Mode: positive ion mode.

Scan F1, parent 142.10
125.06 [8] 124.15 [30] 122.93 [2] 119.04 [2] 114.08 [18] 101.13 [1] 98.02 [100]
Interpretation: Tentative composition C6H12N3O+. A better scan would help confirm this. Elutes at 14.5 min. Collision energy 35.

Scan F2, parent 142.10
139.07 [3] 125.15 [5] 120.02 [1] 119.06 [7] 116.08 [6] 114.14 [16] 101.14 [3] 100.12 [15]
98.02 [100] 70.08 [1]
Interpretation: Tentative composition C6H12N3O+. A better scan would help confirm this. Elutes at 14.6 min. Collision energy 35.

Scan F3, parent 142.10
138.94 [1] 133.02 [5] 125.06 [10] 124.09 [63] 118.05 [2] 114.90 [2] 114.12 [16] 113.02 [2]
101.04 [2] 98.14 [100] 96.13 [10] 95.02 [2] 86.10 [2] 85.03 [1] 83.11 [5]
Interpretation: Tentative composition C6H12N3O+. A better scan would help confirm this. Elutes at 14.5 min. Collision energy 35.

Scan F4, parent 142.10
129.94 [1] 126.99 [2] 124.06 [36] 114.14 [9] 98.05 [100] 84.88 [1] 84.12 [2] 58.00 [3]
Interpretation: Tentative composition C6H12N3O+. A better scan would help confirm this. Estimated probability 0.87. Elutes at 14.3 min. Collision energy 35.
Candidates for C6H11N3O [M+H]+, with the chance of each: 0.21 Histidinol, NC(CO)Cc1c[nH]cn1; 0.79 other

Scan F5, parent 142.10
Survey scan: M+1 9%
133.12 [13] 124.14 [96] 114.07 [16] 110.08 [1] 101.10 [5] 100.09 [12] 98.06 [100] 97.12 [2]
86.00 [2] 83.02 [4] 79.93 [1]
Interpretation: Tentative composition C6H12N3O+. A better scan would help confirm this. Elutes at 14.7 min. Collision energy 35.

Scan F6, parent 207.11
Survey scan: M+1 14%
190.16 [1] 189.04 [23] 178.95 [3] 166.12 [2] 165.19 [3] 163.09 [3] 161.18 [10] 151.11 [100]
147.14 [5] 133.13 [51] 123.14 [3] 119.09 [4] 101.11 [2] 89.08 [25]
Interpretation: Tentative composition C11H15N2O2+. This ion alone may not settle the call. Elutes at 14.3 min. Collision energy 35.

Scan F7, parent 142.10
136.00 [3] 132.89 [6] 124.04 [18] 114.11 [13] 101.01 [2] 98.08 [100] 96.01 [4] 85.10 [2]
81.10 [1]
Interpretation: Tentative composition C6H12N3O+. A better scan would help confirm this. Elutes at 14.4 min. Collision energy 35.

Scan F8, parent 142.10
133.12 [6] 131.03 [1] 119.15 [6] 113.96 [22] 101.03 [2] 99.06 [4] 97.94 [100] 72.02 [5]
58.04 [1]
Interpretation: Tentative composition C6H12N3O+. A better scan would help confirm this. Elutes at 14.4 min. Collision energy 35.

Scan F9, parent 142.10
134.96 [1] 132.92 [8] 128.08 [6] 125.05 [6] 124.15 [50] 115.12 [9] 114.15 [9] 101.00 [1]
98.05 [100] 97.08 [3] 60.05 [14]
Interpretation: Tentative composition C6H12N3O+. A better scan would help confirm this. Elutes at 14.7 min. Collision energy 35.

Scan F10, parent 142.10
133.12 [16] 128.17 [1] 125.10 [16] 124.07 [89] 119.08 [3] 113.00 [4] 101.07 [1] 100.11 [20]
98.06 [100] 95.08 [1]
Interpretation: Tentative composition C6H12N3O+. A better scan would help confirm this. Elutes at 14.7 min. Collision energy 35.

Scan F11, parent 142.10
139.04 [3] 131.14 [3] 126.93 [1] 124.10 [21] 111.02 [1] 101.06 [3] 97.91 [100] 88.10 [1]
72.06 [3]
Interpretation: Tentative composition C6H12N3O+. A better scan would help confirm this. Elutes at 14.3 min. Collision energy 35.

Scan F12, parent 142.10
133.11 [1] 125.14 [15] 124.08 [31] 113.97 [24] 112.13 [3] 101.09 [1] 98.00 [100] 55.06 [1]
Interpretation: Tentative composition C6H12N3O+. A better scan would help confirm this. Elutes at 14.5 min. Collision energy 35.

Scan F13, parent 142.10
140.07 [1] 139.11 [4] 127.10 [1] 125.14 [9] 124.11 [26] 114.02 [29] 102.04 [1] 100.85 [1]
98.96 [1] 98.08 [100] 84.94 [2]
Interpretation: Tentative composition C6H12N3O+. A better scan would help confirm this. Elutes at 14.5 min. Collision energy 35.

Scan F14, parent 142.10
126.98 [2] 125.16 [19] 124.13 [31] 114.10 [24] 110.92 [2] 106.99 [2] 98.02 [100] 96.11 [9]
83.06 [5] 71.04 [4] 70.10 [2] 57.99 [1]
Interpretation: Tentative composition C6H12N3O+. A better scan would help confirm this. Elutes at 14.4 min. Collision energy 35.

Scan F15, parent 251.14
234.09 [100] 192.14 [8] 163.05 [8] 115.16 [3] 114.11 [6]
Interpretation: Tentative composition C13H19N2O3+. A better scan would help confirm this. Elutes at 14.8 min. Collision energy 35.

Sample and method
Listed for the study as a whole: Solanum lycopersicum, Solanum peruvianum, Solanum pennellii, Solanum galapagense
MS platform: LTQ-FT (Thermo Fisher Scientific)
Sample: tissue: fruit; cultivar: LA1777; organism: Solanum habrochaites
Study: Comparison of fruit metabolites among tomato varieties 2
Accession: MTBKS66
